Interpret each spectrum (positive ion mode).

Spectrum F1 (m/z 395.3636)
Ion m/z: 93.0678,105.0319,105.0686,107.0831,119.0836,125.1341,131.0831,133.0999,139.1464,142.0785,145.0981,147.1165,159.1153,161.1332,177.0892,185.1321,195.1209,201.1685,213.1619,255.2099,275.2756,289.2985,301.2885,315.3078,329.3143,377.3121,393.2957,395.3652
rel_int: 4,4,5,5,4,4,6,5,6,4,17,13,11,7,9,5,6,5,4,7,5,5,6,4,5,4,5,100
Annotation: Best ion formula, uncertain: C29H47+. This scan alone may not settle the call. RT = 506 s

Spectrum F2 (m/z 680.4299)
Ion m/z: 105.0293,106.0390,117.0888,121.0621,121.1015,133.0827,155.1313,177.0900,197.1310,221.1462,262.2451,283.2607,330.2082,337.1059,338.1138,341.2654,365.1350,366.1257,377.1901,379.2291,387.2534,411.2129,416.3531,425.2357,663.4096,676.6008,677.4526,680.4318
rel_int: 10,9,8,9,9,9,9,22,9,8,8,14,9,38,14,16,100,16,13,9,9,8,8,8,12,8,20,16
label: -,-,C6H13O2+,-,C9H13+,-,-,C11H13O2+,C15H17+,-,-,C18H35O2+,C20H28NO3+,C20H17O5+,C23H16NO2+,C20H37O4+,C22H21O5+,-,C21H29O6+,C18H35O8+,C24H35O4+,-,C27H46NO2+,C19H37O10+,C37H59O10+,-,-,precursor
Annotation: Best ion formula, uncertain: C37H62NO10+. This scan alone may not settle the call. Estimated probability 0.62. RT = 502 s

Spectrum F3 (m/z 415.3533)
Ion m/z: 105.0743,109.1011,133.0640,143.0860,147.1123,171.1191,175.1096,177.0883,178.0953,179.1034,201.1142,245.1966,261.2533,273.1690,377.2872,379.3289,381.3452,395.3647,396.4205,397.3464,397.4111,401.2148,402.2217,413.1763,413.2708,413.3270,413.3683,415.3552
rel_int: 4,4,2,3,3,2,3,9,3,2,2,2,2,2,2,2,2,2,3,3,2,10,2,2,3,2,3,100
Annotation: Best ion formula, uncertain: C28H47O2+. This scan alone may not settle the call. RT = 503 s

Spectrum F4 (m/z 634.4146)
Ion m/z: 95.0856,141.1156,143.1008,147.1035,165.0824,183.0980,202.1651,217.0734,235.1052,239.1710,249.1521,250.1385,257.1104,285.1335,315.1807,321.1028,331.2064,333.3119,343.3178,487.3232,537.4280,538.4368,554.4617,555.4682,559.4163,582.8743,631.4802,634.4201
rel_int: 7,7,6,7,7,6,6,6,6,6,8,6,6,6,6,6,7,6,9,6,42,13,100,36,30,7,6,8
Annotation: Best ion formula, uncertain: C29H64NO11S+. This scan alone may not settle the call. RT = 490 s

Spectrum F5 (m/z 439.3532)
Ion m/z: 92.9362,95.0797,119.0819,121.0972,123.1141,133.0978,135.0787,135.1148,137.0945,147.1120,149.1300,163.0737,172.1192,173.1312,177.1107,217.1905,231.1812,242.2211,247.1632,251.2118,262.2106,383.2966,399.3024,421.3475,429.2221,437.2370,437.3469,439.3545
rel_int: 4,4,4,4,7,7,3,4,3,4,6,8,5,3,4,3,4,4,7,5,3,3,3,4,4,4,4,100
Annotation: Best ion formula, uncertain: C30H47O2+. This scan alone may not settle the call. RT = 500 s

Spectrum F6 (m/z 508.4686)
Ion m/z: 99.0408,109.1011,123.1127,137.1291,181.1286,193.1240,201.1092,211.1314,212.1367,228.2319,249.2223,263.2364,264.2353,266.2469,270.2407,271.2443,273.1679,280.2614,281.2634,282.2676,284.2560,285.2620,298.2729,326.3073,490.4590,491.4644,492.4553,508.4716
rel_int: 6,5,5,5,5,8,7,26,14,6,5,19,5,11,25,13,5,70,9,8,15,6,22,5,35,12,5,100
label: -,C8H13+,-,-,-,-,-,C12H19O3+,-,C14H30NO+,C17H29O+,C18H31O+,-,C17H32NO+,C16H32NO2+,-,-,C18H34NO+,-,-,C17H34NO2+,-,C18H36NO2+,C20H40NO2+,C32H60NO2+,-,-,precursor
Annotation: Best ion formula, uncertain: C32H62NO3+. Estimated probability 0.58. RT = 511 s

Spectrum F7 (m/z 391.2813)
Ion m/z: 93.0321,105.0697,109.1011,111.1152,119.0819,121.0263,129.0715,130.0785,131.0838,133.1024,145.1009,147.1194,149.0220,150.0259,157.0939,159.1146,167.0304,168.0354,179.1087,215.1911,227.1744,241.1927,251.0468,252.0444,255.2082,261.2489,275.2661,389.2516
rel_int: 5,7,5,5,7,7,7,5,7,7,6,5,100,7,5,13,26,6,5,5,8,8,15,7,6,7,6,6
label: C6H5O+,C8H9+,C8H13+,C8H15+,-,C7H5O2+,-,-,C10H11+,-,C11H13+,-,C8H5O3+,-,-,C12H15+,-,-,-,-,-,C18H25+,-,-,C19H27+,-,-,-
Annotation: Ion C24H39O4+, likely [M+H]+ of C24H38O4; structure open. Class: Benzene and substituted derivatives. Estimated probability 0.87. RT = 508 s

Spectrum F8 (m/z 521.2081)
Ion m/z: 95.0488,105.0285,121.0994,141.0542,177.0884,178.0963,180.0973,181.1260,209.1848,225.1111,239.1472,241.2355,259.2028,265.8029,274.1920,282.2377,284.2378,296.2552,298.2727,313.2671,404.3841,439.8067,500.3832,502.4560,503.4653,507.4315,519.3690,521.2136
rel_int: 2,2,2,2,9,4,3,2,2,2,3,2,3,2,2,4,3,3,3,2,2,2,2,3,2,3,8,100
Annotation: Best ion formula, uncertain: C28H34NaO8+. This ion alone may not settle the call. RT = 506 s

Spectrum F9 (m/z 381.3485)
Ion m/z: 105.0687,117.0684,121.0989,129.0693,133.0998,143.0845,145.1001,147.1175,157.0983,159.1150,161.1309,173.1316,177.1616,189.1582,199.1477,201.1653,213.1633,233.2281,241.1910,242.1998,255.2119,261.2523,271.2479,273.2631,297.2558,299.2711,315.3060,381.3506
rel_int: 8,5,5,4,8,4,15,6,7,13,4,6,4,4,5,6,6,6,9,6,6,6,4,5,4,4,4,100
label: C8H9+,C9H9+,C9H13+,C10H9+,C10H13+,C11H11+,C11H13+,C11H15+,-,C12H15+,C12H17+,C13H17+,C13H21+,-,C15H19+,-,C16H21+,-,C18H25+,-,C19H27+,-,-,-,C22H33+,C22H35+,C23H39+,precursor
Annotation: Best ion formula, uncertain: C28H45+. This scan alone may not settle the call. Estimated probability 0.73. RT = 491 s

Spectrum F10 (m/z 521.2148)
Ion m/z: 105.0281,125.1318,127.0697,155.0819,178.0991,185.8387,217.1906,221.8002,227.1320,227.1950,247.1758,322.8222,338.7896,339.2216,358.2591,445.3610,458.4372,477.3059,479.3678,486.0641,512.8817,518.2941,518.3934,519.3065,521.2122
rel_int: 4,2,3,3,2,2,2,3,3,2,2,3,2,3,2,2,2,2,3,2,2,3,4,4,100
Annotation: Best ion formula, uncertain: C28H34NaO8+. This ion alone may not settle the call. RT = 511 s

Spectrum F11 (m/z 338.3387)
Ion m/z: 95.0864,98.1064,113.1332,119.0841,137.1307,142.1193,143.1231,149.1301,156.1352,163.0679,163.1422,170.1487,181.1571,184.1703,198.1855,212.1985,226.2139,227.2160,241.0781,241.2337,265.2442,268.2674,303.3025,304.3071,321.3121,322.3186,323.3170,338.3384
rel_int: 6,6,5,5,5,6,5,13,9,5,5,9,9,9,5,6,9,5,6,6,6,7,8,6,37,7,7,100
label: C7H11+,-,C8H17+,C9H11+,C10H17+,-,-,C11H17+,-,-,-,-,C12H21O+,C11H22NO+,C12H24NO+,C13H26NO+,C14H28NO+,-,-,-,-,-,C22H39+,-,C22H41O+,-,-,precursor
Annotation: A weak lead: FA 22:1 amide, C22H43NO, [M+H]+. Estimated probability 0.69. RT = 505 s

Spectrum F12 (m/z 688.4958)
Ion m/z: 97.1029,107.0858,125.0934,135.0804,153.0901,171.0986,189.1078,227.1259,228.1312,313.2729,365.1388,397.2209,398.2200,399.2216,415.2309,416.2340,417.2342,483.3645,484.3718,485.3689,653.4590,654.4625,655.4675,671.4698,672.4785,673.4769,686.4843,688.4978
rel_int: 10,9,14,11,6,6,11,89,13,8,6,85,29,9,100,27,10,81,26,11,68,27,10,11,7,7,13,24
label: -,C8H11+,-,C9H11O+,C9H13O2+,C9H15O3+,-,C12H19O4+,-,C19H37O3+,-,-,-,-,C21H35O8+,-,-,C28H51O6+,-,-,C37H65O9+,-,-,C37H67O10+,-,-,-,precursor
Annotation: Best ion formula, uncertain: C37H70NO10+. RT = 495 s

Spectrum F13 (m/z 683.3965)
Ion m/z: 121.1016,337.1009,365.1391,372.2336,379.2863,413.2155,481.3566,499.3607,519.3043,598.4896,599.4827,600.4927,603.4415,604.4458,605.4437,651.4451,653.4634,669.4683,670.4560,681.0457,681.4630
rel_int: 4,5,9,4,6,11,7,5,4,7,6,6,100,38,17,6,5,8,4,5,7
label: C9H13+,-,-,-,C20H43O4S+,C18H37O8S+,C25H53O6S+,-,-,-,-,-,C31H64NaO9+,-,-,-,-,-,-,-,-
Annotation: Ion C31H64NaO12S+, likely [M+Na]+ of C31H64O12S; structure open. Estimated probability 0.82. RT = 493 s.
Candidates for C31H64O12S [M+Na]+, with the chance of each: CCCCCCCCCCCCCCCOCCOCCOCCOCCOCCOCCOCCOCCOS(=O)(=O)O (in silico): 0.19 | not listed: 0.81

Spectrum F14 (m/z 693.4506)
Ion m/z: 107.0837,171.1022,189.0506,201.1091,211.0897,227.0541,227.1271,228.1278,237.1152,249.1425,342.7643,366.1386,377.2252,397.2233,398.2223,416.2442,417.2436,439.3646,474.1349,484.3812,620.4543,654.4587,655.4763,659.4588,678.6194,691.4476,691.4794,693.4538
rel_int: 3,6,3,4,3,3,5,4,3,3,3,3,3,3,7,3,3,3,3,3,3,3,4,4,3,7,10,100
label: -,C9H15O3+,C9H10NaO3+,-,-,C10H11O6+,C12H19O4+,-,-,C13H22NaO3+,-,-,-,C21H33O7+,-,-,-,-,-,-,-,-,-,-,-,-,-,precursor
Annotation: Ion formula C37H66NaO10+; adduct and structure open. Class: Glycerolipids. This ion alone may not settle the call. Estimated probability 0.95. RT = 495 s

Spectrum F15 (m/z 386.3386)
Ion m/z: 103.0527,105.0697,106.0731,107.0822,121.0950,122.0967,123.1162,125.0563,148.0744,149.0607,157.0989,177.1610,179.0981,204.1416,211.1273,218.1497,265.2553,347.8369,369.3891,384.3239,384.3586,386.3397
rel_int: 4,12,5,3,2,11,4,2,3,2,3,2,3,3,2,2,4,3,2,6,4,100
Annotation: A weak lead: FA 18:1 amide of phenethylamine, C26H43NO, [M+H]+. RT = 493 s

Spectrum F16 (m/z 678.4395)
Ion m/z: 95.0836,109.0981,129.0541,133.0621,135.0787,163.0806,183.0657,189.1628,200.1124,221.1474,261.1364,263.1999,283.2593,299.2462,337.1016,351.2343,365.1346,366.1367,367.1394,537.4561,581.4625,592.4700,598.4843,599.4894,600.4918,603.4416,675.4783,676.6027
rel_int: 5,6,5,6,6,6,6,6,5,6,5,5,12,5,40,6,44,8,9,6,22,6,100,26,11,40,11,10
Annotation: Best ion formula, uncertain: C31H68NO12S+. This ion alone may not settle the call. RT = 494 s

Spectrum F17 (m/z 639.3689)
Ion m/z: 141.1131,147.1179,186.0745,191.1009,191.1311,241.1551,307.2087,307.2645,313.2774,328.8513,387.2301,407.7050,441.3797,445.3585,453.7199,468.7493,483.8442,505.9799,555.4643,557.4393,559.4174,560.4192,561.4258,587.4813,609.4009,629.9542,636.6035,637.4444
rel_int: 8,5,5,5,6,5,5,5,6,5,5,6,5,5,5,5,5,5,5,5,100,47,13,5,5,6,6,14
label: -,-,-,-,-,-,-,C20H35O2+,-,-,C18H36NaO7+,-,-,-,-,-,-,-,-,-,C29H60NaO8+,-,-,-,-,-,-,-
Annotation: Ion C29H60NaO11S+, likely [M+Na]+ of C29H60O11S; structure open. This scan alone may not settle the call. Estimated probability 0.73. RT = 491 s.
Candidates for C29H60O11S [M+Na]+, with the chance of each: CCCCCCCCCCCCCCCOCCOCCOCCOCCOCCOCCOCCOS(=O)(=O)O (in silico): 0.14 | not listed: 0.86

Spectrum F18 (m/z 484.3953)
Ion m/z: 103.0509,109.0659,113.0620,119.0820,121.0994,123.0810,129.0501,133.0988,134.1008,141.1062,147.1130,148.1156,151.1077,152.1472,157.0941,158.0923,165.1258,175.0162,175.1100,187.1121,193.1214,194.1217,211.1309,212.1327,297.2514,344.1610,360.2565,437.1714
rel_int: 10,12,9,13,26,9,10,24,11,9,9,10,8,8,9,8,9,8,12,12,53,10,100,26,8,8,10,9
label: -,C7H9O+,-,-,C9H13+,C8H11O+,-,C10H13+,-,-,-,-,-,-,-,-,C11H17O+,-,C12H15O+,C13H15O+,C12H17O2+,-,C12H19O3+,-,-,-,-,-
Annotation: Ion C28H54NO5+, likely [M+NH4]+ of C28H50O5; structure open. This scan alone may not settle the call. Estimated probability 0.74. RT = 507 s

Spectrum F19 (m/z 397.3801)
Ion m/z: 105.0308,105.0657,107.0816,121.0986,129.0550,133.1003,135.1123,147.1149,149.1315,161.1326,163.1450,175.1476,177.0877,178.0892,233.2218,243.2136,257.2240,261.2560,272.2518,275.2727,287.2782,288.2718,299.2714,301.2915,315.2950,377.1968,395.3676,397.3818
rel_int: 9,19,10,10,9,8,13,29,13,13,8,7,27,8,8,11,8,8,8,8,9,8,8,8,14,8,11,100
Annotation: Best ion formula, uncertain: C29H49+. This scan alone may not settle the call. RT = 501 s

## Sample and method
Organism or sample type: Homo sapiens
Acquired on: maXis
This injection: material: skin swab
Dataset: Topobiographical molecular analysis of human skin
